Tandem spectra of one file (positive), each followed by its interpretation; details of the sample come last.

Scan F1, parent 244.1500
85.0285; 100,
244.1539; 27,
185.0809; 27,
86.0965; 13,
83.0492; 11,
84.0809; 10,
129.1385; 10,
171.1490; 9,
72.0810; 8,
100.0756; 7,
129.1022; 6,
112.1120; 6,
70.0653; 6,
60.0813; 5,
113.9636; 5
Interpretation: Low-mass fragments fit 72.0810 C4H10N+, 70.0653 C4H8N+, 60.0813 C3H10N+. Eluted at 65 s.

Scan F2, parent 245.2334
85.0285; 100,
129.1386; 87 <C7H17N2+ (piece *CCCCNCCCN)>,
100.0757; 74 <C5H10NO+ (piece *CCCNC(C)=O)>,
171.1492; 67 <C9H19N2O+ (piece *CCCCNCCCNC(C)=O)>,
112.1121; 66 <C7H14N+>,
72.0810; 55 <C4H10N+>,
84.0808; 38 <C5H10N+>,
86.0965; 35 <C5H12N+>,
245.2329; 34 <precursor>,
201.1595; 27,
145.1333; 17 <C7H17N2O+ (piece *CCNCCCNC(C)=O)>,
187.0964; 15,
70.0654; 15 <C4H8N+>,
216.1021; 13,
128.1067; 12 <C7H14NO+>,
129.1024; 10 <C6H13N2O+ (piece *CNCCCNC(C)=O)>,
60.0813; 8 <C3H10N+>,
229.1343; 6
Interpretation: Likely N1-acetylspermine, CC(=O)NCCCNCCCCNCCCN (C12H28N4O, [M+H]+). Likely class: Carboxylic acids and derivatives. Eluted at 73 s.
Chance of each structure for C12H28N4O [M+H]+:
- N1-acetylspermine, CC(=O)NCCCNCCCCNCCCN 0.81
- CC(=O)NCCCCNCCCNCCCN 0.08
- other 0.11

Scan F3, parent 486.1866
310.1543; 100 <C18H20N3O2+>,
486.1874; 43 <precursor>,
186.0911; 20 <C12H12NO+>,
200.1070; 17 <C13H14NO+>,
311.1576; 14,
70.0654; 10 <C4H8N+>,
228.1016; 10 <C14H14NO2+>,
256.1143; 6 <C7H18N3O7+>,
245.1131; 5 <C10H17N2O5+>,
86.0965; 4 <C5H12N+>
Interpretation: Tentatively Cc1nccn1CC1CCc2c(c3cccc(OC4OC(C(=O)O)C(O)C(O)C4O)c3n2C)C1=O or a related isomer (C24H27N3O8, [M+H]+). Likely class: Indoles and derivatives. Eluted at 60 s.
Chance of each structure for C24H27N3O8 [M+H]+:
- Cc1nccn1CC1CCc2c(c3cccc(OC4OC(C(=O)O)C(O)C(O)C4O)c3n2C)C1=O 0.36
- other 0.64

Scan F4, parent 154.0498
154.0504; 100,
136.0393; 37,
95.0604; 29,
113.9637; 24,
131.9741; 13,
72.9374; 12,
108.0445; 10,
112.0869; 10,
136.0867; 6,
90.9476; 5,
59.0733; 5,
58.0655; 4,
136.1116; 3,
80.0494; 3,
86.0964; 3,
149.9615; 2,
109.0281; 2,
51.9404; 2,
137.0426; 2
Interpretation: Tentatively 5-Aminosalicylic acid, Nc1ccc(O)c(C(=O)O)c1 or a related isomer (C7H7NO3, [M+H]+). Eluted at 71 s.

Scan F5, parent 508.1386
198.0583; 100 <C9H12NO2S+>,
151.0992; 35 <C9H13NO+•>,
180.0477; 23 <C9H10NOS+>,
136.0757; 22 <C8H10NO+>,
168.1020; 18 <C9H14NO2+>,
135.0554; 7 <C7H7N2O+>,
165.0118; 7 <C7H5N2OS+>,
199.0615; 4
Interpretation: Tentative composition C22H26N3O9S+. Eluted at 69 s.
Chance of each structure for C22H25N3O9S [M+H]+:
- COc1c(C)cnc(CS(=O)c2nc3ccc(OC4OC(C(=O)O)C(O)C(O)C4O)cc3[nH]2)c1C (in silico) 0.14
- other 0.86

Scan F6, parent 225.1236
161.1073; 100 <C10H13N2+ (CH2O2 + H2O lost)>,
134.0963; 75 <C9H12N+ (C2H5NO3 lost)>,
136.0756; 45 <C8H10NO+ (C3H7NO2 lost)>,
84.0808; 21 <C5H10N+>,
197.1283; 19 <C10H17N2O2+ (CO lost)>,
86.0964; 13 <C5H12N+>,
225.1229; 13 <precursor>,
165.0547; 11 <C9H9O3+ (C2H8N2 lost)>,
178.0863; 9 <C10H12NO2+ (CH5NO lost)>,
179.1180; 9 <C10H15N2O+ (CH2O2 lost)>,
85.0284; 8 <C4H5O2+>,
182.0816; 8 <C9H12NO3+ (C2H5N lost)>,
130.0863; 8 <C6H12NO2+ (C5H5NO lost)>,
72.0811; 6 <C4H10N+>,
151.0387; 6 <C8H7O3+ (C3H10N2 lost)>,
137.0791; 5,
178.0167; 5,
156.9753; 5
Interpretation: C11H17N2O3+; most likely C11H16N2O3 as [M+H]+. No structure assigned. Likely class: Carboxylic acids and derivatives. Eluted at 66 s.
Chance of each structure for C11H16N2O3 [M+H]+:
- 2-amino-6-(2-formylpyrrol-1-yl)hexanoic acid, NC(CCCCn1cccc1C=O)C(=O)O 0.20
- O=CNC(CCCCn1cccc1)C(=O)O (in silico) 0.05
- other 0.75

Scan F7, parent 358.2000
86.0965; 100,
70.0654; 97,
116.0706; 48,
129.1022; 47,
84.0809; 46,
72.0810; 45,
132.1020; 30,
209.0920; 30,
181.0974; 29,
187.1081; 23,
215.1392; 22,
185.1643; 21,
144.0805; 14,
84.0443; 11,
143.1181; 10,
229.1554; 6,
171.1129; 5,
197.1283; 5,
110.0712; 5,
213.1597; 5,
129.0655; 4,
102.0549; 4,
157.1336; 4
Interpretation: Low-mass fragments fit 171.1129 C8H15N2O2+, 144.0805 C10H10N+, 143.1181 C7H15N2O+, 132.1020 C6H14NO2+, 129.1022 C6H13N2O+, 116.0706 C5H10NO2+, 110.0712 C5H8N3+, 86.0965 C5H12N+, 84.0809 C5H10N+, 84.0443 C4H6NO+, 72.0810 C4H10N+, 70.0654 C4H8N+. Possible markers: 86.0965 (leucine or isoleucine immonium), 84.0809 (lysine or pipecolate immonium), 70.0654 (proline immonium). Eluted at 73 s.

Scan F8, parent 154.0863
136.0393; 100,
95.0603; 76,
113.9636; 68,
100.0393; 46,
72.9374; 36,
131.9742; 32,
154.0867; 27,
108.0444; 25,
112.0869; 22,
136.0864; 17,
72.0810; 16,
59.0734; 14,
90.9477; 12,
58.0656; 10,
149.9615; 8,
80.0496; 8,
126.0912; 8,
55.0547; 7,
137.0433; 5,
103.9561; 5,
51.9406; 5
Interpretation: Tentative composition C8H12NO2+. Eluted at 60 s.

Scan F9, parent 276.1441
159.0917; 100,
161.0961; 97 <C11H13O+>,
133.1011; 79 <C10H13+>,
259.1076; 69,
144.0808; 63 <C10H10N+>,
205.0860; 44 <C12H13O3+ (H9NO3 lost)>,
105.0699; 36 <C8H9+>,
120.0807; 32 <C8H10N+>,
132.0807; 31 <C9H10N+>,
170.0600; 30,
130.0652; 22 <C9H8N+>,
223.0964; 18 <C12H15O4+ (2 H2O + NH3 lost)>,
93.0699; 17 <C7H9+>,
72.0810; 17 <C4H10N+>,
188.0704; 16 <C11H10NO2+ (CH12O4 lost)>,
230.1383; 14 <C11H20NO4+ (CH2O2 lost)>,
166.0867; 13 <C9H12NO2+>,
89.1074; 13,
86.0965; 13 <C5H12N+>,
88.0393; 13 <C3H6NO2+>,
84.0443; 12 <C4H6NO+>,
231.1127; 10,
98.0963; 9 <C6H12N+>,
84.0808; 9 <C5H10N+>,
85.0285; 8 <C4H5O2+>,
139.9821; 8,
187.0748; 7 <C12H11O2+ (H11NO4 lost)>,
69.0703; 6 <C5H9+>,
177.0909; 6 <C11H13O2+ (CH9NO4 lost)>,
160.0948; 6,
260.1113; 6,
137.0595; 5 <C8H9O2+>,
146.0727; 5,
162.0997; 5,
91.0543; 5 <C7H7+>,
107.0855; 5 <C8H11+>
Interpretation: C12H22NO6+; most likely C12H21NO6 as [M+H]+. No structure assigned. Likely class: Carboxylic acids and derivatives. This scan alone may not settle the call. Eluted at 62 s.

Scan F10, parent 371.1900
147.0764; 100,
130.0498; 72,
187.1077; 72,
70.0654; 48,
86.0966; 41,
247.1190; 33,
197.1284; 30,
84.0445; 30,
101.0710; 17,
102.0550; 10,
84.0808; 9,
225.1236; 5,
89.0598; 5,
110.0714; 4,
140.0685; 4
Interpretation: Low-mass fragments fit 147.0764 C5H11N2O3+, 130.0498 C5H8NO3+, 102.0550 C4H8NO2+, 101.0710 C4H9N2O+, 86.0966 C5H12N+, 84.0808 C5H10N+, 84.0445 C4H6NO+, 70.0654 C4H8N+. Possible markers: 86.0966 (leucine or isoleucine immonium), 84.0445 (glutamate or glutamine fragment), 70.0654 (proline immonium). Eluted at 73 s.

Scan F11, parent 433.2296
86.0966; 100 <C5H12N+>,
243.1340; 41 <C11H19N2O4+>,
145.0968; 38 <C6H13N2O2+>,
173.0921; 34 <C7H13N2O3+>,
72.0810; 31 <C4H10N+>,
197.1282; 30 <C10H17N2O2+>,
201.1236; 30 <C9H17N2O3+>,
173.1288; 29 <C8H17N2O2+>,
70.0655; 29 <C4H8N+>,
167.0854; 25 <C13H11+>,
102.0547; 23 <C4H8NO2+>,
273.1347; 20,
159.0915; 13 <C10H11N2+>,
203.1032; 12 <C8H15N2O4+>,
130.0649; 12 <C9H8N+>,
132.1021; 11 <C6H14NO2+>,
187.1078; 11 <C8H15N2O3+>,
155.0820; 10 <C7H11N2O2+>,
84.0443; 10 <C4H6NO+>,
101.0711; 10 <C4H9N2O+>,
231.0983; 9 <C9H15N2O5+>,
302.1328; 9,
74.0603; 8 <C3H8NO+>,
140.0697; 8,
256.1071; 7,
229.1565; 7,
159.1123; 6 <C7H15N2O2+>,
404.7533; 6,
217.1191; 6 <C9H17N2O4+>,
110.0710; 6 <C5H8N3+>,
403.6821; 6,
100.0758; 6 <C5H10NO+>,
118.0860; 5 <C5H12NO2+>,
343.3052; 5
Interpretation: C18H33N4O8+; most likely C18H32N4O8 as [M+H]+. No structure assigned. Eluted at 74 s.

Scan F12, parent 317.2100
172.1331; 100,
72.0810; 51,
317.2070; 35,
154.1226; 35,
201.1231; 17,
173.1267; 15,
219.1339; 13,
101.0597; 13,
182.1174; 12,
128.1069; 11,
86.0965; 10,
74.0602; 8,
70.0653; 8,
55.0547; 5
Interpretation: Low-mass fragments fit 154.1226 C9H16NO+, 128.1069 C7H14NO+, 101.0597 C5H9O2+, 86.0965 C5H12N+, 74.0602 C3H8NO+, 72.0810 C4H10N+, 70.0653 C4H8N+. Eluted at 64 s.

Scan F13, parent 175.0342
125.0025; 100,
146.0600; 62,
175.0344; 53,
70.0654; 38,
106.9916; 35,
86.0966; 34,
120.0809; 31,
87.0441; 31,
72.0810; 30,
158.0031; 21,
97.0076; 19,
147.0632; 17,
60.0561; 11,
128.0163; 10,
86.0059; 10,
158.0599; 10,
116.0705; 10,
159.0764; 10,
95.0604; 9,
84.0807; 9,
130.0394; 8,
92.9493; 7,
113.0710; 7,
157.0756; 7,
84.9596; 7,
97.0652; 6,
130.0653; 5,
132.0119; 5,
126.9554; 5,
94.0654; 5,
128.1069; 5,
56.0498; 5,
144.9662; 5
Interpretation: Not annotated. Eluted at 64 s.

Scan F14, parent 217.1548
86.0965; 100 <C5H12N+>,
72.0810; 22 <C4H10N+>,
154.0863; 10 <C8H12NO2+ (C2H9NO lost)>,
101.0233; 9 <C4H5O3+>,
172.0968; 8 <C8H14NO3+ (C2H7N lost)>,
104.0705; 8 <C4H10NO2+>,
118.0861; 4 <C5H12NO2+ (C5H9NO lost)>,
200.0915; 4
Interpretation: C10H21N2O3+; most likely C10H20N2O3 as [M+H]+. No structure assigned. Likely class: Carboxylic acids and derivatives. Eluted at 64 s.

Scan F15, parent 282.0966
136.0757; 100 <C8H10NO+ tyrosine immonium>,
165.0546; 37 <C9H9O3+ (piece *C(Cc1ccc(O)cc1)C(=O)O)>,
218.0813; 34 <C12H12NO3+ (CH2O2 + H2O lost)>,
101.0233; 21 <C4H5O3+ (piece *C(=O)CCC(=O)O)>,
182.0811; 19 <C9H12NO3+ (piece *NC(Cc1ccc(O)cc1)C(=O)O)>,
236.0916; 19 <C12H14NO4+ (CH2O2 lost)>,
119.0492; 12 <C8H7O+>,
123.0440; 10 <C7H7O2+>,
200.0703; 9 <C12H10NO2+ (CH6O4 lost)>,
264.0862; 8 <C13H14NO5+ (H2O lost)>,
147.0440; 8 <C9H7O2+>,
120.0808; 6 <C8H10N+ phenylalanine immonium>,
100.0392; 6 <C4H6NO2+>,
137.0793; 5
Interpretation: Likely O=C(O)CCC(=O)NC(Cc1ccc(O)cc1)C(=O)O (C13H15NO6, [M+H]+). Likely class: Carboxylic acids and derivatives. Eluted at 67 s.
Chance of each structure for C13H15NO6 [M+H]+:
- O=C(O)CCC(=O)NC(Cc1ccc(O)cc1)C(=O)O 0.74
- other 0.26

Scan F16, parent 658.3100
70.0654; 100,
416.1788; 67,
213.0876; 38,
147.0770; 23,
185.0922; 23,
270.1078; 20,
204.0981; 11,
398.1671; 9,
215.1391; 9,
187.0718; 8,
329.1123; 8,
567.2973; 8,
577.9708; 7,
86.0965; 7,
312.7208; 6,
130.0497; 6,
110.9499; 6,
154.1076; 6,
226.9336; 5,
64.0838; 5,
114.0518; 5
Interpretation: Low-mass fragments fit 147.0770 C5H11N2O3+, 130.0497 C5H8NO3+, 86.0965 C5H12N+, 70.0654 C4H8N+. Possible markers: 70.0654 (proline immonium). Eluted at 70 s.

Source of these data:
Source: Homo sapiens
Acquired on: Q Exactive
Preparation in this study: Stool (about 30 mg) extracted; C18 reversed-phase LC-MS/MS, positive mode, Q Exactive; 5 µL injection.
Sample metadata: material: feces; method: C18 reversed-phase, positive mode, Q Exactive; clinical group: inflammatory bowel disease
Data set: SEED - Hyperbaric
Tags: stool
Repository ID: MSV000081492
